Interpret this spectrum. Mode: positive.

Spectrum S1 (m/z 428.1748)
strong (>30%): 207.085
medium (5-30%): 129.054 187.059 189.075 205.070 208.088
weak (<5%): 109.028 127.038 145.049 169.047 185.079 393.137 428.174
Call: Formula candidates: C16H30NO12+, score 0.55; C23H26NO7+, score 0.13; C20H30NO7S+, score 0.11. Under C16H30NO12+: fragment formulas: 207.085 C8H15O6+, 205.070 C8H13O6+, 189.075 C8H13O5+, 187.059 C8H11O5+, 185.079 C9H13O4+, 129.054 C6H9O3+, 127.038 C6H7O3+. Retention 0.4 min.

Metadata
Organism: Euphorbia milii
Mass spectrometer: Maxis II q-TOF
Preparation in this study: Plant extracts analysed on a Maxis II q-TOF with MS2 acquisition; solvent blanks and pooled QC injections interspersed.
Material: stem
Study: Various plant parts
Tags: Euphorbia, LC-MS
